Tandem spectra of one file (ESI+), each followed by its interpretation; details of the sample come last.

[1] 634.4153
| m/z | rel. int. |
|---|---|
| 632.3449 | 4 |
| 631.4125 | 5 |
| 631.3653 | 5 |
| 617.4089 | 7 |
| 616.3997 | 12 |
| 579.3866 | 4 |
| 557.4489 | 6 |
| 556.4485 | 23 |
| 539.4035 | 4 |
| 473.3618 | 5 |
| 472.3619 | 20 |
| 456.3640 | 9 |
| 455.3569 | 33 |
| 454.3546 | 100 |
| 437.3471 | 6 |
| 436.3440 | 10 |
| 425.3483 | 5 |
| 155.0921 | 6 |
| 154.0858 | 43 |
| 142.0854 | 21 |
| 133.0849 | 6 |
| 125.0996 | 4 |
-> Losses from the precursor: C6H10O5 to 472.3619. Fragments with one fitting formula: 155.0921 C6H11N4O+. RT 5.8 min.

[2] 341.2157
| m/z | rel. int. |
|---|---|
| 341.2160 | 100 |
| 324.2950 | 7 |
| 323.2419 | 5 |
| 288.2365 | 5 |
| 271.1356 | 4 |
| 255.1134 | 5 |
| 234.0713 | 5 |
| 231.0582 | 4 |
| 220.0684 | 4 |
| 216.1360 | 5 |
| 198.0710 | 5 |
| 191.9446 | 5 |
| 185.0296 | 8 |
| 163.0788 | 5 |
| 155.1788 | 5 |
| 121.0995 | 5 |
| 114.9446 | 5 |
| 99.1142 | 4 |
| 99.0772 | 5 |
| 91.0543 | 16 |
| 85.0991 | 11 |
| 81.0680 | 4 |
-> Fragments with one fitting formula: 155.1788 C11H23+, 91.0543 C7H7+. Possible markers: 91.0543 (benzyl or tropylium). RT 5.8 min.

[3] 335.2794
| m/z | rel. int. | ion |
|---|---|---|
| 333.2847 | 4 |  |
| 333.2176 | 6 |  |
| 333.1732 | 6 |  |
| 333.1474 | 10 |  |
| 325.1566 | 4 |  |
| 319.2063 | 5 |  |
| 311.0405 | 4 |  |
| 306.1304 | 8 |  |
| 290.1743 | 4 |  |
| 249.1747 | 4 |  |
| 227.0474 | 4 |  |
| 219.0140 | 7 |  |
| 195.1233 | 100 | C8H19O5+ |
| 177.1122 | 9 |  |
| 151.0820 | 5 |  |
| 145.1010 | 4 | C11H13+ |
| 133.0882 | 37 |  |
| 133.0434 | 6 |  |
| 91.0504 | 5 |  |
| 90.0643 | 6 |  |
| 89.0574 | 44 |  |
| 85.0988 | 6 |  |
-> C18H39O5+; most likely C18H38O5 as [M+H]+. No structure assigned. Likely class: Organooxygen compounds. RT 5.7 min.
Chance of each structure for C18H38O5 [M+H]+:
- 2-[2-[2-(2-decoxyethoxy)ethoxy]ethoxy]ethanol, CCCCCCCCCCOCCOCCOCCOCCO (0.38)
- 2-[2-[2-[2-(3-methylnonoxy)ethoxy]ethoxy]ethoxy]ethanol, CCCCCCC(C)CCOCCOCCOCCOCCO (0.05)
- none of these (0.57)

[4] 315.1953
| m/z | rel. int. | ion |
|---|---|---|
| 315.1953 | 100 | precursor |
| 313.1812 | 3 |  |
| 279.1860 | 2 |  |
| 273.1490 | 2 |  |
| 269.1895 | 4 | C19H25O+ loss of CH2O2 |
| 227.1440 | 9 |  |
| 226.1348 | 2 |  |
| 213.1283 | 8 |  |
| 209.1362 | 3 |  |
| 199.1131 | 7 |  |
| 188.1148 | 8 |  |
| 187.1116 | 59 | C13H15O+ |
| 183.1333 | 2 |  |
| 173.0976 | 3 |  |
| 171.0817 | 6 |  |
| 147.1132 | 2 |  |
| 147.0785 | 4 |  |
| 145.0631 | 6 |  |
| 143.0841 | 3 |  |
| 141.1276 | 3 | C9H17O+ |
| 131.0844 | 3 | C10H11+ |
| 113.0962 | 2 |  |
-> Tentatively CC(C)c1ccc2c(c1)C(=O)CC1C(C)(C(=O)O)CCCC21C or a related isomer (C20H26O3, [M+H]+). A better scan would help confirm this. RT 5.5 min.
Chance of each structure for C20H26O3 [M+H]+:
- CC(C)c1ccc2c(c1)C(=O)CC1C(C)(C(=O)O)CCCC21C (0.39)
- CCc1c(C)ccc2c1C(=O)CC1C(C)(C(=O)O)CCCC21C (0.03)
- none of these (0.58)

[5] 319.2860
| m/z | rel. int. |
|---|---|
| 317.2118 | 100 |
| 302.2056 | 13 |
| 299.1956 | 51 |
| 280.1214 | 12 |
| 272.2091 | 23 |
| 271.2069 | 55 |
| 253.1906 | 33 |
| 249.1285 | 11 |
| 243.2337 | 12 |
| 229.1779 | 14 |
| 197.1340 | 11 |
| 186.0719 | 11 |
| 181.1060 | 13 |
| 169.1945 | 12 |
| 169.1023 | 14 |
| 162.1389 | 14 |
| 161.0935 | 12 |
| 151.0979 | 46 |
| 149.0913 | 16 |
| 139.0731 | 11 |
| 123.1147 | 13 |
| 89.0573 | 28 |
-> Best ion formula, uncertain: C18H39O4+. A better scan would help confirm this. Some main peaks are unassigned, so the spectrum may be mixed. RT 5.6 min.

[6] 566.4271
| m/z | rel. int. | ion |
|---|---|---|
| 566.4270 | 100 | precursor |
| 564.3510 | 8 |  |
| 563.8386 | 8 |  |
| 539.4341 | 14 |  |
| 538.4315 | 19 | C29H56N5O4+ loss of CO |
| 521.4010 | 9 |  |
| 497.1845 | 8 |  |
| 454.3451 | 14 |  |
| 453.3424 | 74 | C24H45N4O4+ |
| 426.3489 | 7 |  |
| 409.3356 | 7 |  |
| 399.1799 | 9 |  |
| 397.7196 | 8 |  |
| 340.2589 | 33 | C18H34N3O3+ |
| 295.2389 | 10 | C17H31N2O2+ |
| 228.1770 | 36 |  |
| 228.0914 | 8 |  |
| 227.1744 | 44 | C12H23N2O2+ |
| 199.1799 | 17 | C11H23N2O+ |
| 195.1018 | 7 | C11H15O3+ |
| 177.1237 | 8 | C7H17N2O3+ |
| 86.0954 | 20 | C5H12N+ |
-> C30H56N5O5+; most likely C30H55N5O5 as [M+H]+. No structure assigned. RT 5.8 min.
Chance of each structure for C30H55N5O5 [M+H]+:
- Viscumamide, CCC(C)C1NC(=O)C(CC(C)C)NC(=O)C(C(C)CC)NC(=O)C(CC(C)C)NC(=O)C(CC(C)C)NC1=O (0.21)
- Clavatustide C, CCC(C)C1NC(=O)C(CC(C)C)NC(=O)C(CC(C)C)NC(=O)C(CC(C)C)NC(=O)C(C(C)CC)NC1=O (0.19)
- Cyclo-(L-Ile-Leu-Leu-Leu-Leu), CCC(C)C1NC(=O)C(CC(C)C)NC(=O)C(CC(C)C)NC(=O)C(CC(C)C)NC(=O)C(CC(C)C)NC1=O (0.07)
- CC(C)CC1NC(=O)C(CC(C)C)NC(=O)C(CC(C)C)NC(=O)C(CC(C)C)NC(=O)C(CC(C)C)NC1=O (0.05)
- none of these (0.48)

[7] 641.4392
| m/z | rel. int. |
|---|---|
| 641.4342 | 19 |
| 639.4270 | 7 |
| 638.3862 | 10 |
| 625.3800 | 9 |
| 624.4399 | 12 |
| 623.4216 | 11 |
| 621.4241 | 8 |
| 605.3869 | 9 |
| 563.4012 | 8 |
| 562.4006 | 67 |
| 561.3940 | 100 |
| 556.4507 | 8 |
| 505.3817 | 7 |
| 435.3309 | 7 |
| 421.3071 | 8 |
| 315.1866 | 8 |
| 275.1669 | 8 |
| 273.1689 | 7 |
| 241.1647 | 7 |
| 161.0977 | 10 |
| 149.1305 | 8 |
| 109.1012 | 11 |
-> Fragments with one fitting formula: 109.1012 C8H13+. RT 5.8 min.

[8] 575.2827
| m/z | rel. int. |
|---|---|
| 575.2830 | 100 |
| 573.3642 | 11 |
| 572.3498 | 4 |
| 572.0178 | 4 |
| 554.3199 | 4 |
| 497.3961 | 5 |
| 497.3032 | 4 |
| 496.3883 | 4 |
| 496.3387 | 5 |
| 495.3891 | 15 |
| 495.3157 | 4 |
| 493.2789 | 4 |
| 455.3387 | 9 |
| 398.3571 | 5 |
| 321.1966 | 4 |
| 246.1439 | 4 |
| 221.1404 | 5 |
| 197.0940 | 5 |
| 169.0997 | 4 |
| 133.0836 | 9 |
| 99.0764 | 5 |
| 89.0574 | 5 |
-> Losses from the precursor: HPO3 to 495.3157. RT 5.8 min.

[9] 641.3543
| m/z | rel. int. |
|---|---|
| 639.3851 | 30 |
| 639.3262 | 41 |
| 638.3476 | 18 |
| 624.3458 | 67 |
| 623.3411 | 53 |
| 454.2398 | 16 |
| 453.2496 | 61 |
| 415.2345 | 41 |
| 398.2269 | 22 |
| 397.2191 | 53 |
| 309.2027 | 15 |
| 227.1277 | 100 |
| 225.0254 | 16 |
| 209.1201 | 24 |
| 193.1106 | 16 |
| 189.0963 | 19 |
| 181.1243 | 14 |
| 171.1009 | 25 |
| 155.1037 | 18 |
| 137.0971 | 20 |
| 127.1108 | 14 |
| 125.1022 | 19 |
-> Losses from the precursor: H2O to 623.3411. RT 5.4 min.

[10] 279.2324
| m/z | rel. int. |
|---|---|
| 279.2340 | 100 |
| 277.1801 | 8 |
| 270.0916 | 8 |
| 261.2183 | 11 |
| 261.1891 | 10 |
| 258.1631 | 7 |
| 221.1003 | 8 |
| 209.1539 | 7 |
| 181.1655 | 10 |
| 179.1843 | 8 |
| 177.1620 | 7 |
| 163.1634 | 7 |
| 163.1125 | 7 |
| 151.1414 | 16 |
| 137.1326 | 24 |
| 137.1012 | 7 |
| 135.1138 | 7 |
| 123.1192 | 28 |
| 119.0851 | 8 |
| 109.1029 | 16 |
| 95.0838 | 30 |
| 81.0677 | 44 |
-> Fragments with one fitting formula: 137.1326 C10H17+, 119.0851 C9H11+. RT 5.7 min.

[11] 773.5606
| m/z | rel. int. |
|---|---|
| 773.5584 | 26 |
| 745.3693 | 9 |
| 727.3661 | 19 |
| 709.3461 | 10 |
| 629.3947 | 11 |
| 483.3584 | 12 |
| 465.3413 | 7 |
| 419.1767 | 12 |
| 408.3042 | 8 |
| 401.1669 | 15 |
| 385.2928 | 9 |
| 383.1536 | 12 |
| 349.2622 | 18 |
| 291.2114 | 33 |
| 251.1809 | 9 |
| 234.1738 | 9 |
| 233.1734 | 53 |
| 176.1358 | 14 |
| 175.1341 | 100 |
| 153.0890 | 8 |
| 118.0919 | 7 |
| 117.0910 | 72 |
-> Best ion formula, uncertain: C39H81O14+. A better scan would help confirm this. RT 5.6 min.

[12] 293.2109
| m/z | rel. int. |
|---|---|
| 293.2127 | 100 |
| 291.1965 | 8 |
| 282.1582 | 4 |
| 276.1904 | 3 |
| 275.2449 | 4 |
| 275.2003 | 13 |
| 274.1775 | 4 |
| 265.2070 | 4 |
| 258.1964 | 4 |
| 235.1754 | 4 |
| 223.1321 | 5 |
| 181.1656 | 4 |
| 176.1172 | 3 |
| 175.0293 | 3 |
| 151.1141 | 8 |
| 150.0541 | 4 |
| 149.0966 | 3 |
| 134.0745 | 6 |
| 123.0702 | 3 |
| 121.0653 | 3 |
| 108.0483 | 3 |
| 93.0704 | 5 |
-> Losses from the precursor: H2O to 275.2003. Fragments with one fitting formula: 149.0966 C10H13O+, 121.0653 C8H9O+, 93.0704 C7H9+. RT 5.4 min.

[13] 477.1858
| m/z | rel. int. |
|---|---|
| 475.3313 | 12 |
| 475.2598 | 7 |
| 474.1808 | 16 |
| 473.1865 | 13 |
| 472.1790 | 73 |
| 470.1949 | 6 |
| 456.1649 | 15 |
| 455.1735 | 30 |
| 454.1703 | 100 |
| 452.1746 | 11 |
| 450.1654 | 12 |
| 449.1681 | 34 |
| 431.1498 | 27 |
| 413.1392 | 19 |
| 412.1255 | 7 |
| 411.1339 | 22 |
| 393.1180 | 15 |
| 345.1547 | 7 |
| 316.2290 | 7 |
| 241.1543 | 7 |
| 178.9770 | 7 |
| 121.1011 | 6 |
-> Fragments with one fitting formula: 121.1011 C9H13+. RT 5.8 min.

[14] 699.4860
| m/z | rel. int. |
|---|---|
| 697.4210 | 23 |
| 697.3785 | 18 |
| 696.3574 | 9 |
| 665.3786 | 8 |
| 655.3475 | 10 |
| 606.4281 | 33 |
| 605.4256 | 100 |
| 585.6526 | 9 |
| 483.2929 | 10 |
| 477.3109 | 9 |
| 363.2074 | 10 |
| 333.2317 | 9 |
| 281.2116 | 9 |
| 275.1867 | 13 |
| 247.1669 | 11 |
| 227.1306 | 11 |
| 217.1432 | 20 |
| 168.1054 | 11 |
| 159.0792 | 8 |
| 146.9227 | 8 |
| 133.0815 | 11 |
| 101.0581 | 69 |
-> Best ion formula, uncertain: C35H71O13+. A better scan would help confirm this. RT 5.8 min.

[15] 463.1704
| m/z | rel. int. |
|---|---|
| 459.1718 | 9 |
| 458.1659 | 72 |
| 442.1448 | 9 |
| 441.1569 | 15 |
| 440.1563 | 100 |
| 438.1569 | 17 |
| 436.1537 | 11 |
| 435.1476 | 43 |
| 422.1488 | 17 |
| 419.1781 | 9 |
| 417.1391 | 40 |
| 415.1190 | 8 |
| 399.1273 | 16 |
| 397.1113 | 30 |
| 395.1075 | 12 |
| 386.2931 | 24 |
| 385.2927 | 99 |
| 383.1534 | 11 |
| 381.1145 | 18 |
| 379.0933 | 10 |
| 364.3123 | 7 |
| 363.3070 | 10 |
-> Losses from the precursor: C5H8 to 395.1075. RT 5.6 min.

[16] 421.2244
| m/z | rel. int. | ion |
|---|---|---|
| 419.2426 | 6 |  |
| 419.1860 | 5 |  |
| 375.9973 | 4 |  |
| 373.1982 | 4 |  |
| 365.1407 | 8 |  |
| 342.3894 | 5 |  |
| 342.2736 | 8 |  |
| 341.2643 | 100 | C18H38NaO4+ loss of SO3 |
| 336.0505 | 4 |  |
| 269.1542 | 4 | C13H26NaO2S+ |
| 239.0558 | 5 |  |
| 208.0922 | 5 |  |
| 203.1766 | 4 |  |
| 203.0977 | 5 |  |
| 199.1154 | 7 | C11H19OS+ |
| 173.0207 | 5 |  |
| 159.0812 | 4 |  |
| 156.0876 | 4 |  |
| 145.1043 | 5 | C8H17S+ |
| 139.1107 | 5 | C9H15O+ |
| 133.0651 | 6 | C9H9O+ |
| 127.1128 | 4 |  |
-> C18H38NaO7S+; most likely C18H38O7S as [M+Na]+. No structure assigned. A better scan would help confirm this. RT 5.6 min.
Chance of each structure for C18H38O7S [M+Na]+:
- 2-[2-(2-dodecoxyethoxy)ethoxy]ethyl hydrogen sulfate, CCCCCCCCCCCCOCCOCCOCCOS(=O)(=O)O (0.40)
- none of these (0.60)

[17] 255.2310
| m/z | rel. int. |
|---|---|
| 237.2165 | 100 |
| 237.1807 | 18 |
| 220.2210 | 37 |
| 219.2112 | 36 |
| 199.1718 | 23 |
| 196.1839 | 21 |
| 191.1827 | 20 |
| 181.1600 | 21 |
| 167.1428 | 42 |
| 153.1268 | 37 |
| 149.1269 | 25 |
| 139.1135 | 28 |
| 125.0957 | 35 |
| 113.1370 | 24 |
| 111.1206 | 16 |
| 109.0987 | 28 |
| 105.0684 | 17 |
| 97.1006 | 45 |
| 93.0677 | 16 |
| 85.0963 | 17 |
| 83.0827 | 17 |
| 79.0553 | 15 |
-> Best ion formula, uncertain: C16H31O2+. RT 5.5 min.

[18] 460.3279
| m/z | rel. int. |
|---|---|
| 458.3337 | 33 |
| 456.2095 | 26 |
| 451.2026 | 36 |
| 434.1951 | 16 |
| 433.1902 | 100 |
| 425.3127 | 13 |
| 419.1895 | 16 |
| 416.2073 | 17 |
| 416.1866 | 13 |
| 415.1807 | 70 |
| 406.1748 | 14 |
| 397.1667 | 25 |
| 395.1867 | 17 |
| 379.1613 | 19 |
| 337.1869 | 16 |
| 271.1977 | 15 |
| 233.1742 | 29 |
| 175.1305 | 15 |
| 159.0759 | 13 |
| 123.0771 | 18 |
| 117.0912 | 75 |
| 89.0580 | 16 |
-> Fragments with one fitting formula: 159.0759 C6H11N2O3+, 117.0912 C6H13O2+. RT 5.8 min.

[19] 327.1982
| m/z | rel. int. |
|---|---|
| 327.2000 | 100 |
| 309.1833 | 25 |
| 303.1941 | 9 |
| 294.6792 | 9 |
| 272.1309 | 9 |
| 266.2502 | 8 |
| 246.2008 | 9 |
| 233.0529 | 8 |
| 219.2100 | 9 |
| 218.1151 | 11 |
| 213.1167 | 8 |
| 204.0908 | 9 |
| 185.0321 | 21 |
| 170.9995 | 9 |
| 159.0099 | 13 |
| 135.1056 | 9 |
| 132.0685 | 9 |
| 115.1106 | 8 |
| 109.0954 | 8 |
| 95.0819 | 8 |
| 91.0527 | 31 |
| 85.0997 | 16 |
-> Best ion formula, uncertain: C18H31O3S+. A better scan would help confirm this. RT 5.5 min.

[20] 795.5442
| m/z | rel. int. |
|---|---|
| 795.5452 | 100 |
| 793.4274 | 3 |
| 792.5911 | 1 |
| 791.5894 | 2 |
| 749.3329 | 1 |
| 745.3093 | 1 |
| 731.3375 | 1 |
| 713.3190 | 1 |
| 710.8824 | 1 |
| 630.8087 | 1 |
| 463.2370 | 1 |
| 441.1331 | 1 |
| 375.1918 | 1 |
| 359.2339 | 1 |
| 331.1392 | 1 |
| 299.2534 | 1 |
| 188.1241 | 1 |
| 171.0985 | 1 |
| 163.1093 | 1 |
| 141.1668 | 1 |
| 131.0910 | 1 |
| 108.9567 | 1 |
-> Best ion formula, uncertain: C39H80NaO14+. Another ion of the same compound would help confirm this. RT 5.6 min.

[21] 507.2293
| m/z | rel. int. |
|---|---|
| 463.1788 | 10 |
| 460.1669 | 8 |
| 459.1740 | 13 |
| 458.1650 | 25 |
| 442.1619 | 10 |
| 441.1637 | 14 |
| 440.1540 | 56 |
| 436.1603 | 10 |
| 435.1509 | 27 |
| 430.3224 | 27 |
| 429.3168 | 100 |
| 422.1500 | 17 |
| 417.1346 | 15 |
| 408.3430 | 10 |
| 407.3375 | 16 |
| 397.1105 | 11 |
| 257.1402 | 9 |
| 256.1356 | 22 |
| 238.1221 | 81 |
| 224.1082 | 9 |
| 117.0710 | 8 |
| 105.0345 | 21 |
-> Ion formula C32H31N2O4+; adduct and structure open. A better scan would help confirm this. RT 5.6 min.

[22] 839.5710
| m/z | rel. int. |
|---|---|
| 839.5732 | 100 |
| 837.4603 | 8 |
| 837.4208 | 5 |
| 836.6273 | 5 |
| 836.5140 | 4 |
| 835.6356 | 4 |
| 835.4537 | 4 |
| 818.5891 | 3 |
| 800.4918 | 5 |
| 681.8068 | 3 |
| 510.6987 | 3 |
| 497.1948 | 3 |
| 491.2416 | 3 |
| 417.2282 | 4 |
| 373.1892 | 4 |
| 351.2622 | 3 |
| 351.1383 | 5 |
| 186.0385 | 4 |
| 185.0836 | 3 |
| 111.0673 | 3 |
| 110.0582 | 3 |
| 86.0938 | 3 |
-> Best ion formula, uncertain: C41H84NaO15+. Another ion of the same compound would help confirm this. RT 5.6 min.
